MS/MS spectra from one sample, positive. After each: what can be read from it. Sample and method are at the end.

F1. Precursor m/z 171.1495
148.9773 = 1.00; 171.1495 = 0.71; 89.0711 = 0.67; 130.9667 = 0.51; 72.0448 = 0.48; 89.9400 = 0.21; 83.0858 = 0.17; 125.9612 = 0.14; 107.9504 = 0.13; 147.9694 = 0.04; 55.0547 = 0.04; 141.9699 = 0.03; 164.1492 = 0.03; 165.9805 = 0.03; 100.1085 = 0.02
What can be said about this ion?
Tentative composition C9H19N2O+. Retention 1.2 min.

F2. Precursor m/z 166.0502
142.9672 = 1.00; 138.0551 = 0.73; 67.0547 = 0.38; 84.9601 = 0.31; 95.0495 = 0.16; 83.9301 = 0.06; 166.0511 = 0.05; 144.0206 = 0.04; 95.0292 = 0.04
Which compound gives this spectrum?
Ion formula C8H8NO3+; adduct and structure open. A better scan would help confirm this. Some main peaks are unassigned, so the spectrum may be mixed. Retention 1.2 min.

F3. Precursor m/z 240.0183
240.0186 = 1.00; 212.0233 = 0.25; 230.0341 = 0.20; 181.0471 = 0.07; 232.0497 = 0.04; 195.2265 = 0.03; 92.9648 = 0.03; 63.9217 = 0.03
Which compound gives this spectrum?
Likely metal adduct ion. A better scan would help confirm this. Retention 1.2 min.

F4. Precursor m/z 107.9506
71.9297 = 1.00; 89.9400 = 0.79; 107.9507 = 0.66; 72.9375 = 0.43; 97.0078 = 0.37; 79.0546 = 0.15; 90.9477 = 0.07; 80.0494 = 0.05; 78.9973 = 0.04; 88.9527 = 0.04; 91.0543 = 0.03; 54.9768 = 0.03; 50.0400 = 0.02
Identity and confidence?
Likely inorganic or metal-containing ion. Retention 1.3 min.

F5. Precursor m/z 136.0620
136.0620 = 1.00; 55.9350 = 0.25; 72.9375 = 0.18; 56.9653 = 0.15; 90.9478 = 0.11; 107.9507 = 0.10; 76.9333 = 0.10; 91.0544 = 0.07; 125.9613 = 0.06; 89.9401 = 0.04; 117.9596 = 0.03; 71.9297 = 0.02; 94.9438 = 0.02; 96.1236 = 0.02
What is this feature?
Likely inorganic or metal-containing ion. Retention 1.3 min.

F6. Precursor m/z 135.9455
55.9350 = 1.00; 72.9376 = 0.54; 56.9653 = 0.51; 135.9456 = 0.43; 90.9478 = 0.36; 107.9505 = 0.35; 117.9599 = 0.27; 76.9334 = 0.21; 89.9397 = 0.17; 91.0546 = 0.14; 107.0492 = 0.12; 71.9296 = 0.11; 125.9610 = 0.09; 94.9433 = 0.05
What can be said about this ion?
Likely inorganic or metal-containing ion. Retention 1.4 min.

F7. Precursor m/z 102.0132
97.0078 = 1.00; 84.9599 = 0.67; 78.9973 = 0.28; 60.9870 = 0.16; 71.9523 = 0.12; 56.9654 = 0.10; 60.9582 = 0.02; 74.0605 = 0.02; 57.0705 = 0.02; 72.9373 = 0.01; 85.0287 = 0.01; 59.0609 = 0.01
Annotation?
Likely inorganic or metal-containing ion. Retention 1.4 min.

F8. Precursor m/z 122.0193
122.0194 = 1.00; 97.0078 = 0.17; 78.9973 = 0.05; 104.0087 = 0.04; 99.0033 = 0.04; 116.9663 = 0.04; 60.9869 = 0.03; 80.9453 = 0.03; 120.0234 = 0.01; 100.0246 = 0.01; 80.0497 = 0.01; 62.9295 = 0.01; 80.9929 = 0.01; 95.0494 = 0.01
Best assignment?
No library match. No formula scored well. Losses from the precursor: H2O to 104.0087. Retention 1.5 min.

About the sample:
Source: Mus musculus
MS platform: Q Exactive
Study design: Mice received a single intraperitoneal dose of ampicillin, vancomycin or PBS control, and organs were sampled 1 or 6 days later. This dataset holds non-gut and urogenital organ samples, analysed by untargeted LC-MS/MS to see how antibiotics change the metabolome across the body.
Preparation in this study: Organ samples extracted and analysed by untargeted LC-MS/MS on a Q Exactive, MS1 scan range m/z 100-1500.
Sex: female
Material: blood
Project: ABX 3D Mouse Plates 22-28
MassIVE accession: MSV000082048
